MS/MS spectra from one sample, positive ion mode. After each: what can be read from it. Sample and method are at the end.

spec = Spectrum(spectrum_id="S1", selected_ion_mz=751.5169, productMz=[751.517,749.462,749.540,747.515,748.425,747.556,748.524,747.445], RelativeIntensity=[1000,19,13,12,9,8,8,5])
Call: Ion formula probably C37H76NaO13+. This ion alone may not settle the call. Retention time: 6.6 min.

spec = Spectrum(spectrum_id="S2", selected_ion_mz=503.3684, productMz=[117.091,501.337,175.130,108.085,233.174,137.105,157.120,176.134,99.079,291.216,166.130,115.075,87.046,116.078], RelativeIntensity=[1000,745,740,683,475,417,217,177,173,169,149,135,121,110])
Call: Small ions: 117.091 C6H13O2+, 115.075 C6H11O2+. Retention time: 6.6 min.

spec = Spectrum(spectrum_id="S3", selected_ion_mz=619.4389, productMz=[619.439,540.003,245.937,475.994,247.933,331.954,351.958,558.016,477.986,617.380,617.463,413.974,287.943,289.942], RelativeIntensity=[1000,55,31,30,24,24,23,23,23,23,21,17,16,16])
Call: Ion formula C31H64NaO10+; adduct and structure open. This ion alone may not settle the call. Retention time: 6.6 min.

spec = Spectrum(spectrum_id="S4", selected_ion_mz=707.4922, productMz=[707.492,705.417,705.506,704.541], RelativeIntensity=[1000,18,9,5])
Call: Ion formula probably C35H72NaO12+. This ion alone may not settle the call. Retention time: 6.6 min.

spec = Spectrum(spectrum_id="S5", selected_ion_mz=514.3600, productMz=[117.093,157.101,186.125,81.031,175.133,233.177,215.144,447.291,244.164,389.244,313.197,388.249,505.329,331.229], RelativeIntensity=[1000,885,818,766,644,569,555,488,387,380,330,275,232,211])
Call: Small ions: 157.101 C12H13+. Retention time: 6.6 min.

spec = Spectrum(spectrum_id="S6", selected_ion_mz=597.4578, productMz=[141.163,133.085,85.101,199.208,117.091,283.173,257.249,177.112,89.059,323.207,341.218,439.298,142.164,597.458], RelativeIntensity=[1000,693,446,440,367,315,274,247,232,187,160,160,148,133], label=["C10H21+","C6H13O3+","C6H13+","","C6H13O2+","","","C8H17O4+","C4H9O2+","C15H31O7+","C15H33O8+","","","C31H65O10+ (precursor)"])
Call: Likely CCCCCCCCCCOCC(C)OCC(C)OCC(C)OCCOCCOCCOCCOCCOCCO or a close isomer (C31H64O10, [M+H]+). Confidence 0.70. Retention time: 6.7 min.
Structure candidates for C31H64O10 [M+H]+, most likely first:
- CCCCCCCCCCOCC(C)OCC(C)OCC(C)OCCOCCOCCOCCOCCOCCO, p=70%
- not listed, p=30%

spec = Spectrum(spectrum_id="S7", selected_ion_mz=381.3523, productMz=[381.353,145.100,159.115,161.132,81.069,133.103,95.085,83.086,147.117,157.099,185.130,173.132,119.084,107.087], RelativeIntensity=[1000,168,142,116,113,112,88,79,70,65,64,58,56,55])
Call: Ion formula C28H45+; adduct and structure open. A better scan would help confirm this. Retention time: 6.7 min.

spec = Spectrum(spectrum_id="S8", selected_ion_mz=421.3526, productMz=[141.164,85.101,117.090,421.353,199.208,419.276,281.200,257.248,89.060,97.103,223.153,239.149,118.091,147.101], RelativeIntensity=[1000,638,444,244,218,169,167,161,138,113,75,72,68,67], label=["C10H21+","C6H13+","","C23H49O6+ (precursor)","","","","C16H33O2+","","","C10H23O5+","C10H23O6+","","C7H15O3+"])
Call: C23H49O6+; most likely C23H48O6 as [M+H]+. No structure assigned. A better scan would help confirm this. Confidence 0.71. Retention time: 6.7 min.

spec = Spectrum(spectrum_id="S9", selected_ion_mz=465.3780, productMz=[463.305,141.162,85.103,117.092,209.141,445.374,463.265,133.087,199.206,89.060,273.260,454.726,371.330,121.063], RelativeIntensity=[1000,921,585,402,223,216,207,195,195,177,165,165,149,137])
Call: Ion formula probably C25H53O7+. A better scan would help confirm this. Some main peaks are unassigned, so the spectrum may be mixed. Retention time: 6.7 min.

spec = Spectrum(spectrum_id="S10", selected_ion_mz=377.3262, productMz=[141.164,117.090,142.167,85.100,99.115,179.129,199.206,89.060,219.155,173.133,159.117,109.100,177.005,209.136], RelativeIntensity=[1000,346,180,176,135,127,123,120,118,103,94,87,82,79], label=["C10H21+","C6H13O2+","","","","","C13H27O+","","","C13H17+","C12H15+","C8H13+","",""])
Call: Ion formula probably C21H45O5+. Confidence 0.58. Retention time: 6.7 min.
Structure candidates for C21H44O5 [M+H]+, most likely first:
- CCCC(C)C(C)(C)CCCOCC(COCC(COC)OCC)OC, p=13%
- 2,4,6,14-tetramethylheptadecane-3,5,9,11,15-pentol, CCC(O)C(C)CCC(O)CC(O)CCC(C)C(O)C(C)C(O)C(C)C, p=4%
- 4-[1,1-bis(2-methoxyethoxy)propyl]dodecan-1-ol, CCCCCCCCC(CCCO)C(CC)(OCCOC)OCCOC, p=3%
- not listed, p=80%

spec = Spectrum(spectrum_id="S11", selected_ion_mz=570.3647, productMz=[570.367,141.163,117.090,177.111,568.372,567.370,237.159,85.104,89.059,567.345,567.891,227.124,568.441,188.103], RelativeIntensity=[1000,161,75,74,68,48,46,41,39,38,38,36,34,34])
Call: Small ions: 141.163 C10H21+, 89.059 C4H9O2+. Retention time: 6.8 min.

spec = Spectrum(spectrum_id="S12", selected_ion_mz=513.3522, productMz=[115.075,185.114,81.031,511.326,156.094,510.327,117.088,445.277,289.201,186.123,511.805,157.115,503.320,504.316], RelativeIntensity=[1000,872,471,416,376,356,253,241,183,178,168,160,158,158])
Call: Small ions: 115.075 C6H11O2+. Retention time: 6.8 min.

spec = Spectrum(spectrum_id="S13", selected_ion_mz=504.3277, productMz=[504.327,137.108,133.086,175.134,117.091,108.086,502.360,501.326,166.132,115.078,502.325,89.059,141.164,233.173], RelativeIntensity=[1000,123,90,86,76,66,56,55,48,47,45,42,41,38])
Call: Small ions: 141.164 C10H21+, 137.108 C8H13N2+, 89.059 C4H9O2+. Retention time: 6.8 min.

spec = Spectrum(spectrum_id="S14", selected_ion_mz=577.4066, productMz=[397.347,398.348,575.411,575.367,175.136,415.364,108.086,137.106,117.091,574.437], RelativeIntensity=[1000,294,252,73,55,52,50,47,43,42], label=["C28H45O+","","","","","","","","C6H13O2+",""])
Call: Ion formula probably C34H57O7+. A better scan would help confirm this. Confidence 0.81. Retention time: 6.8 min.
Structure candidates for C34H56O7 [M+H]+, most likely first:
- CC1CCC2(CC3CC4C5CCC6CC(OC7OC(CO)C(O)C(O)C7O)CCC6(C)C5CCC4(C)C3C2C)OC1, p=10%
- CC(C)C(C)CCC(C)C1CCC2C3CC=C4CC(OC5OC(CO)C(O)C(O)C5O)CCC4(C)C3C(=O)CC12C, p=9%
- not listed, p=81%

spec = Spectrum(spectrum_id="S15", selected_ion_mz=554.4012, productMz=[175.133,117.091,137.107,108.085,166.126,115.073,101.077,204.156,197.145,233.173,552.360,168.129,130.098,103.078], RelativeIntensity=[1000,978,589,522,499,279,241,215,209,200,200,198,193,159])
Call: Small ions: 137.107 C8H13N2+. Retention time: 6.8 min.

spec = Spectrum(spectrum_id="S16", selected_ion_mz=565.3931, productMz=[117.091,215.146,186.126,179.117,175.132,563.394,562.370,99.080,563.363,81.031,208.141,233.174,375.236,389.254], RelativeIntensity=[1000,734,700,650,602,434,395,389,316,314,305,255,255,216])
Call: Small ions: 117.091 C6H13O2+. Retention time: 6.8 min.

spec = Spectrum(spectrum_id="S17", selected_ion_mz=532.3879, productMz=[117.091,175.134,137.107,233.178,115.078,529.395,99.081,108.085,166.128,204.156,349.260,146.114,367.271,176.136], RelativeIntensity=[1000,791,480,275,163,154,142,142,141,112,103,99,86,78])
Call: Small ions: 137.107 C8H13N2+, 117.091 C6H13O2+. Retention time: 6.8 min.

spec = Spectrum(spectrum_id="S18", selected_ion_mz=395.3675, productMz=[395.367,159.117,145.102,133.101,147.116,81.070,131.086,199.148,173.131,157.100,85.102,213.165,119.086,275.274], RelativeIntensity=[1000,116,113,87,76,56,44,44,42,31,30,26,26,25], label=["C29H47+ (precursor)","C12H15+","","C10H13+","C11H15+","C6H9+","C10H11+","C15H19+","C13H17+","","","","C9H11+",""])
Call: Ion formula probably C29H47+. Likely class: Steroids and steroid derivatives. Confidence 0.88. Retention time: 6.9 min.
Structure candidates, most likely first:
- Ikshusterol, CCC(CCC(C)C1CCC2C3C(O)C=C4CC(O)CCC4(C)C3CCC12C)C(C)C as [M+H-2H2O]+, p=19%
- Stigmast-4-ene-3,6-diol, CCC(CCC(C)C1CCC2C3CC(O)C4=CC(O)CCC4(C)C3CCC12C)C(C)C as [M+H-2H2O]+, p=4%
- CCC(CCC(C)C1CCC2C3C=CC4=CC=CCC4(C)C3CCC12C)C(C)C as [M+H]+, p=4%
- not listed, p=73%

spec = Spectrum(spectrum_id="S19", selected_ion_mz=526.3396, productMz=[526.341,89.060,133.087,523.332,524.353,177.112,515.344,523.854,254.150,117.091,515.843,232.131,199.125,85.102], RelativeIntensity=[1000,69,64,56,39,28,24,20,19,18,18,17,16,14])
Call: Small ions: 117.091 C6H13O2+, 89.060 C4H9O2+. Retention time: 6.9 min.

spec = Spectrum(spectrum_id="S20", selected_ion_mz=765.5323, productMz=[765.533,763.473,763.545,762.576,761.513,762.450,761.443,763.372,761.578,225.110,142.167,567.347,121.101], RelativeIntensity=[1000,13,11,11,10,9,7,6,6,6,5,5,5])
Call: Ion formula probably C38H78NaO13+. This ion alone may not settle the call. Retention time: 6.9 min.

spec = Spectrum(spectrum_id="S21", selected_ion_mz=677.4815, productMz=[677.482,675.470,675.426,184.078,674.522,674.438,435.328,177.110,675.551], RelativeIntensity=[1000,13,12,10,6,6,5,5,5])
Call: Ion formula probably C34H70NaO11+. This ion alone may not settle the call. Retention time: 6.9 min.

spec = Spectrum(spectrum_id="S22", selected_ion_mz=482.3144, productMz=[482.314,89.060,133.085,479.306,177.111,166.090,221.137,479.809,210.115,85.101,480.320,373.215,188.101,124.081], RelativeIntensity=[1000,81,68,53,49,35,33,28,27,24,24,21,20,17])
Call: Small ions: 89.060 C4H9O2+, 85.101 C6H13+. Retention time: 6.9 min.

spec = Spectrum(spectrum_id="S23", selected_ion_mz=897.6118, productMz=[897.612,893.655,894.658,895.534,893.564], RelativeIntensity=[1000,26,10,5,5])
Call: Ion formula probably C44H90NaO16+. This ion alone may not settle the call. Retention time: 6.9 min.

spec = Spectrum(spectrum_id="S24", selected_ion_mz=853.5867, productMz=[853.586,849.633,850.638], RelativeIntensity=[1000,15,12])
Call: Ion formula probably C42H86NaO15+. This ion alone may not settle the call. Retention time: 7.0 min.

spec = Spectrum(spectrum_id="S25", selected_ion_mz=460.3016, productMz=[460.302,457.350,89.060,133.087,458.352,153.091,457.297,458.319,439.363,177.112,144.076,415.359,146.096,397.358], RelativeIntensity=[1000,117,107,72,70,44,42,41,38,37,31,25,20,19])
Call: Small ions: 146.096 C10H12N+, 144.076 C5H10N3O2+, 89.060 C4H9O2+. Retention time: 7.0 min.

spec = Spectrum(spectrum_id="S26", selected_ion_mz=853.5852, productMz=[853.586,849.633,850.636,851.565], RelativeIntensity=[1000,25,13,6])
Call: Ion formula probably C42H86NaO15+. This ion alone may not settle the call. Retention time: 7.0 min.

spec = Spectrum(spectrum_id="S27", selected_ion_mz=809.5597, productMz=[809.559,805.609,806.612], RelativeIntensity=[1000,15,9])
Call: Ion formula probably C40H82NaO14+. This ion alone may not settle the call. Retention time: 7.0 min.

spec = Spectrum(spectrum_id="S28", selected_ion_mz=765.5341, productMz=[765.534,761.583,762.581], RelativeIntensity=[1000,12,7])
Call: Ion formula probably C38H78NaO13+. This ion alone may not settle the call. Retention time: 7.0 min.

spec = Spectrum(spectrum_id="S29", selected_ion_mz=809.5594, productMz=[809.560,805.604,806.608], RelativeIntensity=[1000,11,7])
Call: Ion formula probably C40H82NaO14+. This ion alone may not settle the call. Retention time: 7.0 min.
